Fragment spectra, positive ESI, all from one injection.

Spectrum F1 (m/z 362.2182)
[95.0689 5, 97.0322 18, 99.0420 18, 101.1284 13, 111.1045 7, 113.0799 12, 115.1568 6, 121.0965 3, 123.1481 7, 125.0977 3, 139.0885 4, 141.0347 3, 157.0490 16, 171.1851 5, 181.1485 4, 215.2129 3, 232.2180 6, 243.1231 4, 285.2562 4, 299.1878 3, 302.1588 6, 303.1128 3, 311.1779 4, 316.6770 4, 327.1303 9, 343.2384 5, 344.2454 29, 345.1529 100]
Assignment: Composition C17H32NO7+; not identified further. This scan alone may not settle the call. Much of the strong signal is not assigned to this ion. Elutes at 3.0 min.

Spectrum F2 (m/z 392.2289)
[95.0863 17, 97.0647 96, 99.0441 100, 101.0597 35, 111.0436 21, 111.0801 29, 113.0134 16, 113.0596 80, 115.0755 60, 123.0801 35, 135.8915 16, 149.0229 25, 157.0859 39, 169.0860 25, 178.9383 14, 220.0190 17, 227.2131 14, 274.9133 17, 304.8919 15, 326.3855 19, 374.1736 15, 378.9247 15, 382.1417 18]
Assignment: Ion formula probably C18H34NO8+. Elutes at 3.0 min.
Assigned peaks: 169.0860 C9H13O3+; 157.0859 C8H13O3+; 149.0229 C8H5O3+; 123.0801 C8H11O+; 115.0755 C6H11O2+; 113.0596 C6H9O2+; 111.0801 C7H11O+; 111.0436 C6H7O2+; 101.0597 C5H9O2+; 99.0441 C5H7O2+; 97.0647 C6H9O+; 95.0863 C7H11+

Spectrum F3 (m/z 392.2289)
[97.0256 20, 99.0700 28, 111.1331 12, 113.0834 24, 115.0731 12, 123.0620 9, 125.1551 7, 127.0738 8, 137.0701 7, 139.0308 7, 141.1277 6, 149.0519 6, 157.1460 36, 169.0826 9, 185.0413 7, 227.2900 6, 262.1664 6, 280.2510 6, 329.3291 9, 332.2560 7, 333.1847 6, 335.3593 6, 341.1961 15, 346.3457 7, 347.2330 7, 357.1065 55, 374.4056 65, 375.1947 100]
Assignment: Ion formula probably C19H30N5O4+. This scan alone may not settle the call. Elutes at 3.0 min.

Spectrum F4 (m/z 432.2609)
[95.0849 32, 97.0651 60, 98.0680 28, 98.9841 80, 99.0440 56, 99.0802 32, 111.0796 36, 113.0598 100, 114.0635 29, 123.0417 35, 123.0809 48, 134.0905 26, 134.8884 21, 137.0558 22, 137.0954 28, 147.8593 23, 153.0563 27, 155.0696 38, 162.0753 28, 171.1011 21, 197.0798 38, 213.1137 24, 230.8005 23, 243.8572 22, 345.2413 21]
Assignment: Small ions: 123.0809 C8H11O+, 97.0651 C6H9O+, 95.0849 C7H11+. Elutes at 3.0 min.

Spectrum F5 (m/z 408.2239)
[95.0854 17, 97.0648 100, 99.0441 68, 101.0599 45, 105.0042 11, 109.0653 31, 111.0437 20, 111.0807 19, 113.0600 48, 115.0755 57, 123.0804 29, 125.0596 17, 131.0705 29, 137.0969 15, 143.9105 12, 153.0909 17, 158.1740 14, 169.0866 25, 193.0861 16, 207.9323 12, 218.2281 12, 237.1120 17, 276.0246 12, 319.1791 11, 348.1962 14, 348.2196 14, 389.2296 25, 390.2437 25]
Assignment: Formula candidates: C18H34NO9+ 0.52. The first would be C18H30O9 as [M+NH4]+. Under C18H34NO9+: fragment formulas: 193.0861 C11H13O3+, 169.0866 C9H13O3+, 153.0909 C9H13O2+, 137.0969 C9H13O+, 131.0705 C6H11O3+, 125.0596 C7H9O2+, 123.0804 C8H11O+, 115.0755 C6H11O2+, 113.0600 C6H9O2+, 111.0807 C7H11O+, 111.0437 C6H7O2+, 109.0653 C7H9O+, 101.0599 C5H9O2+, 99.0441 C5H7O2+, 97.0648 C6H9O+, 95.0854 C7H11+. Elutes at 3.0 min.

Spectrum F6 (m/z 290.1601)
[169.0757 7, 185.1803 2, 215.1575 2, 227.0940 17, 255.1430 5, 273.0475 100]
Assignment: Composition C13H24NO6+; not identified further. This scan alone may not settle the call. Much of the strong signal is not assigned to this ion. Elutes at 3.1 min.

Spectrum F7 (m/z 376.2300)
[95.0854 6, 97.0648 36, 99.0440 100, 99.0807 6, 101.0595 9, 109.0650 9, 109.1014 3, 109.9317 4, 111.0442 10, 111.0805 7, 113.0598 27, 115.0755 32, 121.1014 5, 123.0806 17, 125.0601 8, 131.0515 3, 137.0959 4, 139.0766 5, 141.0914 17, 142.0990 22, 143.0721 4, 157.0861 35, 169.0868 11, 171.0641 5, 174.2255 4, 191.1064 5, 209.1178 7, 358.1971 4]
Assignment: Small ions: 141.0914 C8H13O2+, 125.0601 C7H9O2+, 99.0807 C6H11O+, 95.0854 C7H11+. Elutes at 3.1 min.

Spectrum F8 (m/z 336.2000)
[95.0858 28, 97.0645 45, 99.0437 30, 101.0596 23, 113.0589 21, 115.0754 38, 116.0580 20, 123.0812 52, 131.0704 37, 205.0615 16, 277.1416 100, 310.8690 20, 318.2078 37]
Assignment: Ion formula probably C15H30NO7+. Another ion of the same compound would help confirm this. Elutes at 3.1 min.
Assigned peaks: 131.0704 C6H11O3+; 123.0812 C8H11O+; 115.0754 C6H11O2+; 113.0589 C6H9O2+; 101.0596 C5H9O2+; 99.0437 C5H7O2+; 97.0645 C6H9O+; 95.0858 C7H11+

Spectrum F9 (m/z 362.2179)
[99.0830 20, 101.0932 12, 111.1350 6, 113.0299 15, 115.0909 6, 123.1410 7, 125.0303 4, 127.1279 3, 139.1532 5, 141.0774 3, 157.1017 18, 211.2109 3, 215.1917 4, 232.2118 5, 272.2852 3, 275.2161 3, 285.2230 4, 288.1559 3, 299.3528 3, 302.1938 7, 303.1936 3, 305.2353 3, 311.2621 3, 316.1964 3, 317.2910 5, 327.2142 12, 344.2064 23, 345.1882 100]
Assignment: Composition C17H32NO7+; not identified further. This scan alone may not settle the call. Elutes at 3.2 min.

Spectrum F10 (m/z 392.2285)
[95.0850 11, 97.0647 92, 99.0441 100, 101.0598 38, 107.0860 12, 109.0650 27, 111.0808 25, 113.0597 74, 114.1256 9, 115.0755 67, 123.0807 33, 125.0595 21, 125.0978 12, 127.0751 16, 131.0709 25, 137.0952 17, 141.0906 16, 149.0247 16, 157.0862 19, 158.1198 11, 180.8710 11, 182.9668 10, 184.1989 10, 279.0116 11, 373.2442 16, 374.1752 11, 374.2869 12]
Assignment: Ion formula probably C18H34NO8+. Elutes at 3.2 min.
Assigned peaks: 157.0862 C8H13O3+; 141.0906 C8H13O2+; 131.0709 C6H11O3+; 127.0751 C7H11O2+; 125.0595 C7H9O2+; 123.0807 C8H11O+; 115.0755 C6H11O2+; 113.0597 C6H9O2+; 111.0808 C7H11O+; 109.0650 C7H9O+; 107.0860 C8H11+; 101.0598 C5H9O2+; 99.0441 C5H7O2+; 97.0647 C6H9O+; 95.0850 C7H11+

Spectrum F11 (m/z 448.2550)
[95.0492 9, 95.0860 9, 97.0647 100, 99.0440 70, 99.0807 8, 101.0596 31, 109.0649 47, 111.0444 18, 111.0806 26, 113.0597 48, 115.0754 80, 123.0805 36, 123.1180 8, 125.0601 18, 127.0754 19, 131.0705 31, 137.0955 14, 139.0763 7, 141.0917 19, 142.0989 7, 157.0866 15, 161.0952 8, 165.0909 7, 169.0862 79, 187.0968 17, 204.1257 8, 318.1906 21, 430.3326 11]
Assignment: Ion formula probably C21H38NO9+. Elutes at 3.2 min.
Assigned peaks: 318.1906 C15H28NO6+; 187.0968 C9H15O4+; 169.0862 C9H13O3+; 165.0909 C10H13O2+; 157.0866 C8H13O3+; 141.0917 C8H13O2+; 139.0763 C8H11O2+; 137.0955 C9H13O+; 131.0705 C6H11O3+; 127.0754 C7H11O2+; 125.0601 C7H9O2+; 123.0805 C8H11O+; 115.0754 C6H11O2+; 113.0597 C6H9O2+; 111.0806 C7H11O+; 111.0444 C6H7O2+; 109.0649 C7H9O+; 101.0596 C5H9O2+; 99.0807 C6H11O+; 99.0440 C5H7O2+; 97.0647 C6H9O+; 95.0860 C7H11+; 95.0492 C6H7O+

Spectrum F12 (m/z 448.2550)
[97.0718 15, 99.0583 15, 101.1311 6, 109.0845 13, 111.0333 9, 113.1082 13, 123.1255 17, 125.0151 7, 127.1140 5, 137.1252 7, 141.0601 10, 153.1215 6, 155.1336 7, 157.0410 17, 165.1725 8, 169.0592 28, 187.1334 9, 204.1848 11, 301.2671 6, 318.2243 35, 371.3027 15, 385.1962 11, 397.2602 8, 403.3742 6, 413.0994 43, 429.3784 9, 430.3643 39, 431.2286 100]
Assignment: Neutral losses: NH3 to 431.2286. Small ions: 113.1082 C6H13N2+. Elutes at 3.2 min.

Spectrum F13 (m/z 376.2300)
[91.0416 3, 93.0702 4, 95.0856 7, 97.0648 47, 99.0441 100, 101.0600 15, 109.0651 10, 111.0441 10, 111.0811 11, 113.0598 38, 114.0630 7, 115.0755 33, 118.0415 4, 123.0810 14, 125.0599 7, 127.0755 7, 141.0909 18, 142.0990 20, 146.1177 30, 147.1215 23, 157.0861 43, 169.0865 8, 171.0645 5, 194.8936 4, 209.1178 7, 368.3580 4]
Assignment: Formula candidates: C16H35NNaO7+ 0.77. The first would be C16H35NO7 as [M+Na]+. Under C16H35NNaO7+: peaks explained: 171.0645 C8H11O4+, 169.0865 C9H13O3+, 157.0861 C8H13O3+, 146.1177 C7H16NO2+, 141.0909 C8H13O2+, 127.0755 C7H11O2+, 125.0599 C7H9O2+, 123.0810 C8H11O+, 115.0755 C6H11O2+, 113.0598 C6H9O2+, 111.0811 C7H11O+, 111.0441 C6H7O2+, 109.0651 C7H9O+, 101.0600 C5H9O2+, 99.0441 C5H7O2+, 97.0648 C6H9O+, 95.0856 C7H11+, 93.0702 C7H9+. Elutes at 3.2 min.

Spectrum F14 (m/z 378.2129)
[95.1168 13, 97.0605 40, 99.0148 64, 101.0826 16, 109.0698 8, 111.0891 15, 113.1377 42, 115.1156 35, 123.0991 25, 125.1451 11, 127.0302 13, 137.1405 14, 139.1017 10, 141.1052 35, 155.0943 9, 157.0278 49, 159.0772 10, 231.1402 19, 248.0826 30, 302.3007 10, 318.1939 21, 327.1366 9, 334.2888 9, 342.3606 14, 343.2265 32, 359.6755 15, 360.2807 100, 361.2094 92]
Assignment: Ion formula probably C17H32NO8+. This scan alone may not settle the call. Elutes at 3.3 min.

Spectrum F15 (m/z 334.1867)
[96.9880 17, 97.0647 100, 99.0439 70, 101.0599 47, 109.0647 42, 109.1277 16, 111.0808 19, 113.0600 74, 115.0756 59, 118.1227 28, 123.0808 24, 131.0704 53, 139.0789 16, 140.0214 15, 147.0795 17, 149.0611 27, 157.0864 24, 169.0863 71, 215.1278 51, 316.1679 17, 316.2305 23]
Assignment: Composition C15H28NO7+; not identified further. This scan alone may not settle the call. Elutes at 3.3 min.
Assigned peaks: 215.1278 C11H19O4+; 169.0863 C9H13O3+; 157.0864 C8H13O3+; 131.0704 C6H11O3+; 123.0808 C8H11O+; 115.0756 C6H11O2+; 113.0600 C6H9O2+; 111.0808 C7H11O+; 109.0647 C7H9O+; 101.0599 C5H9O2+; 99.0439 C5H7O2+; 97.0647 C6H9O+

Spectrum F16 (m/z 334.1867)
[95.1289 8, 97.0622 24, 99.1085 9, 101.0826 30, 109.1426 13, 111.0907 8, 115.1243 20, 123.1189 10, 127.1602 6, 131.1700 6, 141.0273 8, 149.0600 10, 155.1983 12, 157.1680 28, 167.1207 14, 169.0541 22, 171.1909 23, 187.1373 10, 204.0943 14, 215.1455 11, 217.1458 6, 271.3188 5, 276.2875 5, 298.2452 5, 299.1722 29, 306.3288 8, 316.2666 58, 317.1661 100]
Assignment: Ion formula probably C15H28NO7+. This scan alone may not settle the call. Much of the strong signal is not assigned to this ion. Elutes at 3.3 min.

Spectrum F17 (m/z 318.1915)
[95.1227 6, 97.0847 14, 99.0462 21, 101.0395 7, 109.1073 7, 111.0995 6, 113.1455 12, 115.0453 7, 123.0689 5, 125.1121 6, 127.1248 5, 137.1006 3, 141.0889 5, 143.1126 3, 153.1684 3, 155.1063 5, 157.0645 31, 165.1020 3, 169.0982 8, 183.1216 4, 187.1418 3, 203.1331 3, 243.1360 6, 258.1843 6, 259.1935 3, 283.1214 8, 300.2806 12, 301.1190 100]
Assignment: Composition C15H28NO6+; not identified further. This scan alone may not settle the call. Much of the strong signal is not assigned to this ion. Elutes at 3.3 min.

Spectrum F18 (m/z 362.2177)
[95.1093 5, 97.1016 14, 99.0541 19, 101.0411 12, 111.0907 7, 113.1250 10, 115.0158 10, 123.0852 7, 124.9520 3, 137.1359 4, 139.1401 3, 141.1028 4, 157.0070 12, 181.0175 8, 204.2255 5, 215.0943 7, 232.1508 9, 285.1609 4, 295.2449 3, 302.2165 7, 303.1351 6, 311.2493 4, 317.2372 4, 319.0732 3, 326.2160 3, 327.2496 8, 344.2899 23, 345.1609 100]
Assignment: Ion formula probably C17H32NO7+. This scan alone may not settle the call. Much of the strong signal is not assigned to this ion. Elutes at 3.3 min.

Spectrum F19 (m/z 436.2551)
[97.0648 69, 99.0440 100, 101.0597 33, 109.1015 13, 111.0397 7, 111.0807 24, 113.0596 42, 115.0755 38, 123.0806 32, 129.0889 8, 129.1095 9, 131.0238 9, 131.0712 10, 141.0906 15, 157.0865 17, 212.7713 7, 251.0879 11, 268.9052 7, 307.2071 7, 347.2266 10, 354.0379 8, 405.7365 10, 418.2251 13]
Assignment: Ion formula probably C20H38NO9+. This scan alone may not settle the call. Elutes at 3.3 min.
Assigned peaks: 157.0865 C8H13O3+; 141.0906 C8H13O2+; 131.0712 C6H11O3+; 123.0806 C8H11O+; 115.0755 C6H11O2+; 113.0596 C6H9O2+; 111.0807 C7H11O+; 109.1015 C8H13+; 101.0597 C5H9O2+; 99.0440 C5H7O2+; 97.0648 C6H9O+

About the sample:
Species: Homo sapiens
Acquired on: LTQ Velos ETD
Preparation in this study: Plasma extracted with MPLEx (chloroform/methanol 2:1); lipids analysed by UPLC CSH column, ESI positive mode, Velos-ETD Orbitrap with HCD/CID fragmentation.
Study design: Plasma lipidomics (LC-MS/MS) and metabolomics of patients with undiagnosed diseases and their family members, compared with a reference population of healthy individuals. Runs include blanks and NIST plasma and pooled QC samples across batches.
Material: blood plasma
Method: LC-MS/MS lipidomics, positive mode
Data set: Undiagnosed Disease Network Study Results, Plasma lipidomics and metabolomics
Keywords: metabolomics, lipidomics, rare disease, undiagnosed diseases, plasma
